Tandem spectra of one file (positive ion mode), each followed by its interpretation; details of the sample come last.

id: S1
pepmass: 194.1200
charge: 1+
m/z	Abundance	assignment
58.066	157	C3H8N+
72.081	47	C4H10N+
89.060	70
107.049	27	C7H7O+
125.084	38
135.044	539	C8H7O2+
138.055	54	C7H8NO2+
148.112	34	C10H14N+
194.118	1000	C11H16NO2+ (precursor)
Result: Ion C11H16NO2+, likely [M+H]+ of C11H15NO2; structure open. Confidence 0.81. RT 2.7 min.
Ranked candidates for C11H15NO2 [M+H]+: Butyl 4-aminobenzoate, CCCCOC(=O)c1ccc(N)cc1 (0.20); pentyl pyridine-4-carboxylate, CCCCCOC(=O)c1ccncc1 (0.04); something else (0.76)

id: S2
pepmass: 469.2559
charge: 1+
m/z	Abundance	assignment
60.056	123
70.066	1000	C4H8N+
72.081	288	C4H10N+
84.081	206	C5H10N+
86.097	336	C5H12N+
110.072	74	C5H8N3+
112.087	287	C5H10N3+
120.081	368	C8H10N+
129.103	151	C6H13N2O+
140.082	110	C6H10N3O+
157.109	149	C6H13N4O+
217.134	95	C13H17N2O+
229.155	449	C11H21N2O3+
259.155	281	C14H19N4O+
305.160	143	C15H21N4O3+
322.187	257	C15H24N5O3+
452.229	101	C24H30N5O4+
469.257	833	C24H33N6O4+ (precursor)
Result: [M+H]+ of C24H32N6O4; a weak lead is Arg-Phe-Phe, NC(N)=NCCCC(N)C(=O)NC(Cc1ccccc1)C(=O)NC(Cc1ccccc1)C(=O)O or something close to it. Class: Polypeptides. Confidence 0.55. RT 2.7 min.
Ranked candidates for C24H32N6O4 [M+H]+: Arg-Phe-Phe, NC(N)=NCCCC(N)C(=O)NC(Cc1ccccc1)C(=O)NC(Cc1ccccc1)C(=O)O (0.55); Phe-Arg-Phe, NC(N)=NCCCC(NC(=O)C(N)Cc1ccccc1)C(=O)NC(Cc1ccccc1)C(=O)O (0.13); something else (0.32)

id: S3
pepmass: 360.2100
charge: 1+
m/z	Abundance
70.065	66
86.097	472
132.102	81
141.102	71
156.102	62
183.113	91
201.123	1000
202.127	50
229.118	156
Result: Small ions: 156.102 C8H14NO2+, 141.102 C7H13N2O+, 132.102 C6H14NO2+, 86.097 C5H12N+, 70.065 C4H8N+. Possible markers: 86.097 (leucine or isoleucine immonium). RT 2.8 min.

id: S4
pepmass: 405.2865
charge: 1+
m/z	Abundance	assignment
70.065	70	C4H8N+
72.081	49	C4H10N+
84.081	55	C5H10N+
86.097	176	C5H12N+
103.123	114	C5H15N2+
120.081	50	C8H10N+
124.076	118	C7H10NO+
180.102	1000	C10H14NO2+
181.106	48
303.170	560	C17H23N2O3+
304.174	59
Result: Best ion formula, uncertain: C22H37N4O3+. This scan alone may not settle the call. Confidence 0.72. RT 2.8 min.

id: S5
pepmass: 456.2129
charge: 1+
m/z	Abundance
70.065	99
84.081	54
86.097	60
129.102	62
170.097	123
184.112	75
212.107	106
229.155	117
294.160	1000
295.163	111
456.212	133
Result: Precursor loses C6H10O5 to 294.160. Candidate ion formulas, none certain: C24H30N3O6+ (score 0.81, explains 93%). Top candidate: [M+H]+ of C24H29N3O6. If C24H30N3O6+: main product ions: 294.160 C18H20N3O+, 229.155 C11H21N2O3+, 212.107 C14H14NO+, 184.112 C13H14N+, 170.097 C12H12N+, 129.102 C6H13N2O+, 86.097 C5H12N+, 84.081 C5H10N+, 70.065 C4H8N+. RT 2.9 min.

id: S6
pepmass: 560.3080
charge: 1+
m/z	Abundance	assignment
70.065	529	C4H8N+
72.081	98	C4H10N+
84.081	50	C5H10N+
86.097	243	C5H12N+
110.072	42	C5H8N3+
120.081	88	C8H10N+
126.055	58	C6H8NO2+
129.102	80	C6H13N2O+
176.107	50	C11H14NO+
201.123	55	C9H17N2O3+
215.139	595	C10H19N2O3+
312.191	1000	C15H26N3O4+
313.194	83
Result: Ion C28H42N5O7+, likely [M+H]+ of C28H41N5O7; structure open. Class: Polypeptides. This scan alone may not settle the call. Confidence 0.91. RT 2.9 min.
Ranked candidates for C28H41N5O7 [M+H]+: CC(C)C(NC(=O)C1CCCN1C(=O)C1CCCN1C(=O)C(NC(=O)C(N)Cc1ccccc1)C(C)O)C(=O)O (in silico) (0.19); something else (0.81)

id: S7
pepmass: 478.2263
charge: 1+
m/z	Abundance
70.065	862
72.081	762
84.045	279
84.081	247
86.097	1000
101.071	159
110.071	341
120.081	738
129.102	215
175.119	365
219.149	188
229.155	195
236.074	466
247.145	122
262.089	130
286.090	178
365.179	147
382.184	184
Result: Small ions: 129.102 C6H13N2O+, 120.081 C8H10N+, 110.071 C5H8N3+, 101.071 C4H9N2O+, 86.097 C5H12N+, 84.081 C5H10N+, 84.045 C4H6NO+, 72.081 C4H10N+, 70.065 C4H8N+. Possible markers: 120.081 (phenylalanine immonium), 110.071 (histidine immonium), 86.097 (leucine or isoleucine immonium). RT 2.9 min.

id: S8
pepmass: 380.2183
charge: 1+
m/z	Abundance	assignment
70.065	52	C4H8N+
72.081	50	C4H10N+
74.060	147	C3H8NO+
84.045	61	C4H6NO+
86.097	369	C5H12N+
101.071	276	C4H9N2O+
120.081	351	C8H10N+
142.123	67	C8H16NO+
143.118	61	C7H15N2O+
166.086	76	C9H12NO2+
176.107	54	C11H14NO+
177.102	49	C10H13N2O+
187.144	1000	C9H19N2O2+
188.148	49
215.139	205	C10H19N2O3+
221.129	581	C12H17N2O2+
222.132	47
249.123	107	C13H17N2O3+
Result: Ion C19H30N3O5+, likely [M+H]+ of C19H29N3O5; structure open. Confidence 1.00. RT 2.9 min.
Ranked candidates for C19H29N3O5 [M+H]+: Thr-Phe-Ile, CCC(C)C(NC(=O)C(Cc1ccccc1)NC(=O)C(N)C(C)O)C(=O)O (0.16); Thr-Phe-Leu, CC(C)CC(NC(=O)C(Cc1ccccc1)NC(=O)C(N)C(C)O)C(=O)O (0.05); something else (0.79)

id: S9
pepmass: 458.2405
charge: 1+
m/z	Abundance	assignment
70.065	681	C4H8N+
72.081	382	C4H10N+
84.081	179	C5H10N+
86.097	930	C5H12N+
110.071	185	C5H8N3+
120.081	147	C8H10N+
124.076	124	C7H10NO+
129.102	169	C6H13N2O+
156.077	507	C6H10N3O2+
180.102	1000	C10H14NO2+
187.108	99	C8H15N2O3+
200.139	146	C9H18N3O2+
201.124	104	C9H17N2O3+
215.139	196	C10H19N2O3+
228.134	172	C10H18N3O3+
229.155	415	C11H21N2O3+
231.171	86	C11H23N2O3+
303.170	499	C17H23N2O3+
Result: Best ion formula, uncertain: C23H32N5O5+. Another ion of the same compound would help confirm this. Confidence 0.59. RT 2.9 min.

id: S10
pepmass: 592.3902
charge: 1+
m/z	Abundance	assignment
70.065	174
72.081	90
84.081	63
86.097	215
87.044	96	C4H7O2+
89.060	1000	C4H9O2+
120.081	49
129.103	72
133.086	699	C6H13O3+
136.076	67
177.112	205	C8H17O4+
180.102	145	C10H14NO2+
201.123	40
219.080	52	C16H11O+
291.185	63
Result: Best ion formula, uncertain: C26H58NO13+. Class: Organooxygen compounds. Confidence 0.90. RT 3.0 min.

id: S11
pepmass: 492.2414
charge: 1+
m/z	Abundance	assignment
70.065	283	C4H8N+
72.081	204	C4H10N+
84.081	98	C5H10N+
86.097	386	C5H12N+
110.071	62	C5H8N3+
120.081	179	C8H10N+
129.103	83	C6H13N2O+
136.076	120	C8H10NO+
151.048	157	C5H8N2NaO2+
152.032	149	C5H7NNaO3+
169.059	267	C5H10N2NaO3+
333.153	64	C14H22N4NaO4+
334.137	79	C14H21N3NaO5+
361.148	63	C15H22N4NaO5+
362.132	136	C15H21N3NaO6+
379.159	898	C15H24N4NaO6+
380.162	88
492.243	1000	C21H35N5NaO7+ (precursor)
Result: Ion C21H35N5NaO7+, likely [M+Na]+ of C21H35N5O7; structure open. Confidence 0.90. RT 3.0 min.
Ranked candidates for C21H35N5O7 [M+Na]+: CCC(C)C(NC(=O)C(CCC(N)=O)NC(=O)C(NC(=O)C1CCC(=O)N1)C(C)C)C(=O)O (in silico) (0.11); CC(C)CC(NC(=O)C(CCC(N)=O)NC(=O)C(NC(=O)C1CCC(=O)N1)C(C)C)C(=O)O (in silico) (0.03); something else (0.86)

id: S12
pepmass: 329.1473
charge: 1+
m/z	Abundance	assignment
59.061	101	C2H7N2+
70.065	33	C4H8N+
72.081	33	C4H10N+
86.097	106	C5H12N+
117.066	36	C4H9N2O2+
132.042	58	C6H7NNaO+
170.096	34	C12H12N+
184.112	53	C13H14N+
191.055	110	C8H10NNaO3+•
212.107	630	C14H14NO+
213.111	198
253.133	30	C16H17N2O+
270.160	153
271.163	47
329.147	1000	C16H22N2NaO4+ (precursor)
Result: Best ion formula, uncertain: C16H22N2NaO4+. Confidence 0.55. RT 3.0 min.

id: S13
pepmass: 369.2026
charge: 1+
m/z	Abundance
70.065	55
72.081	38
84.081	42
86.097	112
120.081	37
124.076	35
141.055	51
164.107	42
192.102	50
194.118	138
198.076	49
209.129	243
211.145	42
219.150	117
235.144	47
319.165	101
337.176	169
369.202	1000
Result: Precursor loses CH4O to 337.176. Candidate ion formulas, none certain: C18H29N2O6+ (score 0.81, explains 97%). Top candidate: [M+H]+ of C18H28N2O6. If C18H29N2O6+: peaks explained: 337.176 C17H25N2O5+, 319.165 C17H23N2O4+, 235.144 C13H19N2O2+, 219.150 C13H19N2O+, 211.145 C11H19N2O2+, 209.129 C11H17N2O2+, 198.076 C9H12NO4+, 194.118 C11H16NO2+, 192.102 C11H14NO2+, 164.107 C10H14NO+, 141.055 C7H9O3+, 124.076 C7H10NO+, 120.081 C8H10N+, 86.097 C5H12N+, 84.081 C5H10N+, 72.081 C4H10N+, 70.065 C4H8N+. RT 3.0 min.

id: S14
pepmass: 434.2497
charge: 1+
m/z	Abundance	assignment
70.065	123	C4H8N+
72.081	603	C4H10N+
84.045	399	C4H6NO+
84.081	55	C5H10N+
86.097	414	C5H12N+
120.081	58	C8H10N+
126.055	1000	C6H8NO2+
129.102	41	C6H13N2O+
132.102	80	C6H14NO2+
185.165	52	C10H21N2O+
204.087	64	C8H14NO5+
231.171	618	C11H23N2O3+
232.174	42
Result: Ion C19H36N3O8+, likely [M+H]+ of C19H35N3O8; structure open. Confidence 0.88. RT 3.0 min.

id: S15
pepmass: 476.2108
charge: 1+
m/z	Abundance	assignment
70.065	690	C4H8N+
72.081	426	C4H10N+
84.081	271	C5H10N+
86.097	860	C5H12N+
89.060	201
120.081	248	C8H10N+
125.071	452	C6H9N2O+
166.086	204	C9H12NO2+
190.069	227	C11H12NS+
236.074	657	C12H14NO2S+
262.090	1000	C14H16NO2S+
286.090	269	C16H16NO2S+
288.105	519	C16H18NO2S+
380.168	321	C23H26NO2S+
381.174	304	C21H25N4OS+
440.190	491	C26H26N5S+
458.200	390	C26H28N5OS+
476.210	753	C26H30N5O2S+ (precursor)
Result: Best ion formula, uncertain: C26H30N5O2S+. Confidence 0.54. RT 3.1 min.

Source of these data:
Species: Homo sapiens
Acquired on: Q Exactive
Preparation in this study: Stool (about 30 mg) extracted; C18 reversed-phase LC-MS/MS, positive mode, Q Exactive; 5 µL injection.
Material: feces
Method: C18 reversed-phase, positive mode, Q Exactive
Clinical group: inflammatory bowel disease
Title: SEED - Hyperbaric
Repository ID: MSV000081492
